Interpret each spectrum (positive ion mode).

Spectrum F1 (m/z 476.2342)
# dominant
101.0598 [C5H9O2+] / 143.0706 [C7H11O3+]
# intermediate
85.0285 [C4H5O2+] / 87.0442 [C4H7O2+] / 97.0285 [C5H5O2+] / 144.0739 / 155.0341 [C7H7O4+] / 155.0705 [C8H11O3+] / 161.0809 [C7H13O4+] / 185.0812 [C9H13O4+]
Call: Ion C18H38NO13+, likely [M+NH4]+ of C18H34O13; structure open. Eluted at 29 s.

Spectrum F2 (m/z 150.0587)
# dominant
56.0500 [C3H6N+ (C2H6O2S lost)] / 61.0111 [C2H5S+ (C3H7NO2 lost)] / 100.0244 / 102.0551 [C4H8NO2+ (CH4S lost)] / 104.0530 [C4H10NS+ (CH2O2 lost)] / 110.0089 / 128.0195 / 133.0321 [C5H9O2S+ (NH3 lost)]
# intermediate
82.0140 / 105.0034
Call: [M+H]+ of C5H11NO2S: Methionine, CSCCC(N)C(=O)O. Likely class: Carboxylic acids and derivatives. Eluted at 17 s.
Chance of each structure for C5H11NO2S [M+H]+: Methionine, CSCCC(N)C(=O)O: 92% | not listed: 8%

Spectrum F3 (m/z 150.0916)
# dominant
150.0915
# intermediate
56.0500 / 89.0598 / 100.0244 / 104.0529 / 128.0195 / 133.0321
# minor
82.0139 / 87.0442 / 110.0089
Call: Tentative composition C9H12NO+. This scan alone may not settle the call. Eluted at 28 s.

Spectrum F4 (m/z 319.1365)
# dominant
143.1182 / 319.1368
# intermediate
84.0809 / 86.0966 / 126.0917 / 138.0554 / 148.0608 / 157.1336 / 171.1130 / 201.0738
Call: Low-mass fragments fit 143.1182 C7H15N2O+, 138.0554 C7H8NO2+, 126.0917 C7H12NO+, 86.0966 C5H12N+, 84.0809 C5H10N+. Formula: undetermined. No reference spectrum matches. Eluted at 31 s.

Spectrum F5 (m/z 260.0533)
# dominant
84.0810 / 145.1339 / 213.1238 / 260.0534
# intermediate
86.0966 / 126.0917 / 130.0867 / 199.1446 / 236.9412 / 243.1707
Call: Tentative composition C6H15NO8P+. This scan alone may not settle the call. Eluted at 16 s.

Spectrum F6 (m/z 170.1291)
# dominant
100.0758 [C5H10NO+ (C3H6N2 lost)] / 108.0445 / 125.0712 [C6H9N2O+ (C2H7N lost)] / 126.0552 / 126.0916 [C7H12NO+ (CH4N2 lost)] / 152.0708 / 153.1024 [C8H13N2O+ (NH3 lost)] / 170.1290 [C8H16N3O+ (precursor)]
# intermediate
96.0444 [C5H6NO+ (C3H10N2 lost)] / 96.0683
Call: Tentative composition C8H16N3O+. Eluted at 15 s.

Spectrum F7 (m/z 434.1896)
# dominant
72.0811 [C4H10N+] / 169.0974 [C8H13N2O2+] / 201.0698 / 434.1893 [C17H32N5O4S2+ (precursor)]
# intermediate
70.0655 [C4H8N+] / 84.0810 [C5H10N+] / 86.0965 [C5H12N+] / 127.0868 [C6H11N2O+] / 138.0918 [C8H12NO+] / 323.1573 [C12H27N4O2S2+]
Call: Ion C17H32N5O4S2+, likely [M+H]+ of C17H31N5O4S2; structure open. Likely class: Carboxylic acids and derivatives. Eluted at 25 s.

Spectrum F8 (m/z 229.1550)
# dominant
229.1549 [C11H21N2O3+ (precursor)]
# intermediate
70.0655 [C4H8N+] / 81.0337 [C5H5O+] / 98.0602 [C5H8NO+] / 100.0758 [C5H10NO+] / 138.1030 / 142.0866 [C7H12NO2+ (C4H9NO lost)] / 151.0392 / 179.0342 / 212.0920
Call: Ion C11H21N2O3+, likely [M+H]+ of C11H20N2O3; structure open. This scan alone may not settle the call. Eluted at 24 s.

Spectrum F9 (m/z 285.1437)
# dominant
211.1080 [C10H15N2O3+ (C3H6O2 lost)] / 269.1133 [C12H17N2O5+ (CH4 lost)] / 285.1442 [C13H21N2O5+ (precursor)]
# intermediate
70.0655 [C4H8N+] / 84.0810 [C5H10N+] / 98.0602 [C5H8NO+] / 116.0708 [C5H10NO2+] / 153.0408 / 197.0924 [C9H13N2O3+ (C4H8O2 lost)] / 241.1182 [C11H17N2O4+ (C2H4O lost)]
Call: [M+H]+ of C13H20N2O5, probably Palythene, CC=CNC1=C(OC)C(=NCC(=O)O)CC(O)(CO)C1. This scan alone may not settle the call. Eluted at 30 s.
Chance of each structure for C13H20N2O5 [M+H]+: Palythene, CC=CNC1=C(OC)C(=NCC(=O)O)CC(O)(CO)C1: 72% | not listed: 28%

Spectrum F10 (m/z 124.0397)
# dominant
124.0396 [C6H6NO2+ (precursor)]
# intermediate
96.0444 [C5H6NO+ (CO lost)]
# minor
80.0496 [C5H6N+ (CO2 lost)] / 84.9598 / 96.0808 / 97.0478
Call: [M+H]+ of C6H5NO2; a weak lead is nicotinic acid, O=C(O)c1cccnc1 or something close to it. Likely class: Pyridines and derivatives. Eluted at 19 s.
Chance of each structure for C6H5NO2 [M+H]+: nicotinic acid, O=C(O)c1cccnc1: 32% | Isonicotinic acid, O=C(O)c1ccncc1: 9% | 1,4-dihydrofuro[3,4-b]pyrrol-6-one, O=C1OCc2cc[nH]c21: 3% | not listed: 56%

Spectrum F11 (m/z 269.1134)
# dominant
84.0809 [C5H10N+] / 137.0462 / 153.0409 / 211.1081 [C10H15N2O3+ (C2H2O2 lost)] / 253.1548 / 269.1125 [C12H17N2O5+ (precursor)]
# intermediate
70.0654 [C4H8N+] / 81.0337 [C5H5O+] / 117.0548 [C5H9O3+] / 252.1228
Call: [M+H]+ of C12H16N2O5; a weak lead is Ser-Tyr, NC(CO)C(=O)NC(Cc1ccc(O)cc1)C(=O)O or something close to it. Eluted at 25 s.
Chance of each structure for C12H16N2O5 [M+H]+: Ser-Tyr, NC(CO)C(=O)NC(Cc1ccc(O)cc1)C(=O)O: 42% | not listed: 58%

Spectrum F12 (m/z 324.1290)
# dominant
69.0339 [C4H5O+] / 99.0442 [C5H7O2+] / 145.0499 [C6H9O4+]
# intermediate
81.0337 [C5H5O+] / 83.0493 [C5H7O+] / 84.0809 / 117.0548 [C5H9O3+] / 127.0392 [C6H7O3+] / 146.0532
# minor
85.0285 [C4H5O2+]
Call: Ion C12H22NO9+, likely [M+NH4]+ of C12H18O9; structure open. Eluted at 29 s.

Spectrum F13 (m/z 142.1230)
# dominant
69.0702 [C5H9+ (C3H7NO lost)] / 70.0655 [C4H8N+ (C4H8O lost)] / 72.0811 [C4H10N+ (C4H6O lost)] / 72.9374 / 84.0809 [C5H10N+ (C3H6O lost)] / 84.9598 / 86.0966 [C5H12N+ (C3H4O lost)] / 98.0965 [C6H12N+ (C2H4O lost)] / 113.9639 / 142.1229 [C8H16NO+ (precursor)]
Call: Ion C8H16NO+, likely [M+H]+ of C8H15NO; structure open. Eluted at 21 s.

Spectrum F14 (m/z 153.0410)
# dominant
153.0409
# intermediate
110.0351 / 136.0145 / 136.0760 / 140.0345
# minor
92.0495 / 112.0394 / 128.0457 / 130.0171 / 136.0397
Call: [M+H]+ of C5H4N4O2; best candidate, uncertain: Oxypurinol, O=c1nc2[nH][nH]cc-2c(=O)[nH]1. Eluted at 27 s.

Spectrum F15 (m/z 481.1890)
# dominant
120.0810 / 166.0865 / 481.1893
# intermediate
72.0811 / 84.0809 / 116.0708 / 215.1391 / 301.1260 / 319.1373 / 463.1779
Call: Losses from the precursor: H2O to 463.1779, C6H10O5 to 319.1373, C6H12O6 to 301.1260. Low-mass fragments fit 120.0810 C8H10N+, 116.0708 C5H10NO2+, 84.0809 C5H10N+, 72.0811 C4H10N+. Formula: undetermined. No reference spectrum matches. Eluted at 33 s.

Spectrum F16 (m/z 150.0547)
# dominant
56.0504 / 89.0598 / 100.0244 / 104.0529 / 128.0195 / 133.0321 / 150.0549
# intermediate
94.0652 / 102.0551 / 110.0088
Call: Tentative composition C8H8NO2+. The call may need more than this one scan. Eluted at 27 s.

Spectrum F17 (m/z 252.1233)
# dominant
252.1233 [C13H18NO4+ (precursor)]
# intermediate
80.0497 [C5H6N+] / 84.0809 [C5H10N+] / 87.0442 [C4H7O2+] / 137.0462 / 206.0640 / 207.1495 / 222.1126 [C12H16NO3+ (CH2O lost)] / 234.1126 [C13H16NO3+ (H2O lost)] / 236.0919 [C12H14NO4+ (CH4 lost)]
Call: Ion C13H18NO4+, likely [M+H]+ of C13H17NO4; structure open. Eluted at 29 s.

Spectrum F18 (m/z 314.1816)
# dominant
85.0285 [C4H5O2+] / 101.0598 [C5H9O2+] / 143.0706 [C7H11O3+]
# intermediate
59.0496 [C3H7O+] / 70.0655 / 87.0442 [C4H7O2+] / 144.0739 / 153.0409 / 161.0809 [C7H13O4+] / 185.0812 [C9H13O4+]
Call: Ion C12H28NO8+, likely [M+NH4]+ of C12H24O8; structure open. Eluted at 26 s.

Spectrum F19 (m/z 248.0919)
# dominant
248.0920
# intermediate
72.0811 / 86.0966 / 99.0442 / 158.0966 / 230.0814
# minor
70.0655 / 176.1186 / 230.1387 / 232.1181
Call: Tentative composition C13H14NO4+. This scan alone may not settle the call. Eluted at 28 s.

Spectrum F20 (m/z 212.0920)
# dominant
87.0442 [C4H7O2+] / 126.0553 [C6H8NO2+ (C4H6O2 lost)] / 177.1025 / 185.1037 / 195.1133 / 212.0921 [C10H14NO4+ (precursor)]
# intermediate
122.0603 [C7H8NO+ (C3H6O3 lost)] / 166.0866 [C9H12NO2+ (CH2O2 lost)] / 170.0801 / 194.0817 [C10H12NO3+ (H2O lost)]
Call: Tentative composition C10H14NO4+. Eluted at 32 s.

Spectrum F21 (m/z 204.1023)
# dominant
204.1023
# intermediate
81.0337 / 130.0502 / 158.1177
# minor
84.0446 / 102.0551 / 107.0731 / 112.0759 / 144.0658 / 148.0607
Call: Tentative composition C12H14NO2+. Another ion of the same compound would help confirm this. Eluted at 27 s.

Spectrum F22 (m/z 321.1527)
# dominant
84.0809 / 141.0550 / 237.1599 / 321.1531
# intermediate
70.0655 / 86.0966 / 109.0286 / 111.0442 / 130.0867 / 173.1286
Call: Low-mass fragments fit 141.0550 C7H9O3+, 130.0867 C6H12NO2+, 111.0442 C6H7O2+, 109.0286 C6H5O2+, 86.0966 C5H12N+, 84.0809 C5H10N+, 70.0655 C4H8N+. Formula: undetermined. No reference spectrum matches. Eluted at 29 s.

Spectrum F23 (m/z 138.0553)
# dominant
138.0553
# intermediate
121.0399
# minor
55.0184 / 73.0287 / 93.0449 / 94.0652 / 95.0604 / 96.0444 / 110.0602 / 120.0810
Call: Tentative composition C7H8NO2+. Possibly formed in the source. Eluted at 17 s.

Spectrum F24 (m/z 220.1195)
# dominant
74.0603 [C3H8NO+] / 125.0236 / 220.1195 [C10H14N5O+ (precursor)]
# intermediate
56.0500 [C3H6N+] / 72.0811 [C4H10N+] / 81.0337 [C5H5O+] / 118.0864 / 138.0553 / 148.0620 [C6H6N5+ (C4H8O lost)] / 173.1288
Call: [M+H]+ of C10H13N5O; best candidate, uncertain: Zeatin, CC(=CCNc1nc[nH]c2ncnc1-2)CO. Eluted at 20 s.
Chance of each structure for C10H13N5O [M+H]+: Zeatin, CC(=CCNc1nc[nH]c2ncnc1-2)CO: 61% | 1-(7H-purin-6-yl)piperidin-4-ol, OC1CCN(c2ncnc3nc[nH]c23)CC1: 4% | not listed: 35%

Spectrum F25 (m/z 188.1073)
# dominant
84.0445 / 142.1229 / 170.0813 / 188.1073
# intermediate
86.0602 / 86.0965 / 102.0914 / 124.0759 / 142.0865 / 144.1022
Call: Low-mass fragments fit 84.0445 C4H6NO+. Formula: undetermined. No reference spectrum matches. Eluted at 28 s.

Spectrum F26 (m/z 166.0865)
# dominant
166.0864 [C9H12NO2+ (precursor)]
# intermediate
119.0494 [C8H7O+ (CH5NO lost)] / 123.0443 [C7H7O2+ (C2H5N lost)]
# minor
74.0239 [C2H4NO2+ (C7H8 lost)] / 84.9598 / 95.0492 [C6H7O+ (C3H5NO lost)] / 124.0476 / 147.0443 / 148.0759 [C9H10NO+ (H2O lost)] / 151.0630
Call: Ion C9H12NO2+, likely [M+H]+ of C9H11NO2; structure open. Eluted at 20 s.

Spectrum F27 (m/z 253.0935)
# dominant
137.0462 [C5H5N4O+]
# intermediate
84.0809 [C5H10N+] / 87.0442 [C4H7O2+] / 124.0759 [C7H10NO+] / 138.0495 / 195.1133 / 208.0970 / 236.0921 / 253.0927 [C10H13N4O4+ (precursor)]
# minor
130.0867
Call: [M+H]+ of C10H12N4O4; a weak lead is Deoxyinosine, O=c1[nH]cnc2c1ncn2C1CC(O)C(CO)O1 or something close to it. Eluted at 26 s.
Chance of each structure for C10H12N4O4 [M+H]+: Deoxyinosine, O=c1[nH]cnc2c1ncn2C1CC(O)C(CO)O1: 35% | not listed: 65%

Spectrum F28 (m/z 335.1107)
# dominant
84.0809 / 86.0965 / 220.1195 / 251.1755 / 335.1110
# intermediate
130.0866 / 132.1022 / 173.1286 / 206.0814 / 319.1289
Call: Low-mass fragments fit 132.1022 C6H14NO2+, 130.0866 C6H12NO2+, 86.0965 C5H12N+, 84.0809 C5H10N+. Formula: undetermined. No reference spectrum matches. Eluted at 26 s.

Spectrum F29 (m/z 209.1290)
# dominant
80.0497 [C5H6N+] / 84.0809 [C5H10N+] / 85.0649 [C5H9O+] / 87.0442 [C4H7O2+] / 124.0396 [C6H6NO2+ (C5H11N lost)] / 164.1072 [C10H14NO+ (CH3NO lost)] / 209.1288 [C11H17N2O2+ (precursor)]
# intermediate
69.0338 [C4H5O+] / 86.0965 [C5H12N+] / 164.0707 [C9H10NO2+ (C2H7N lost)]
Call: Tentative composition C11H17N2O2+. Eluted at 15 s.

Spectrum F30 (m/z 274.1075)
# dominant
215.0943 [C13H13NO2+•] / 274.1075 [C15H16NO4+ (precursor)]
# intermediate
159.0279 / 159.1493
# minor
84.0809 [C5H10N+] / 138.0553 [C7H8NO2+] / 140.1073 / 156.0769 / 213.1601 / 216.0977
Call: Tentative composition C15H16NO4+. The call may need more than this one scan. Eluted at 24 s.

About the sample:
Source: Homo sapiens
Acquired on: Q Exactive
Study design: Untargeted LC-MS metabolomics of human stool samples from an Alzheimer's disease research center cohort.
Material: stool
Project: U19 Stanford ADRC Samples
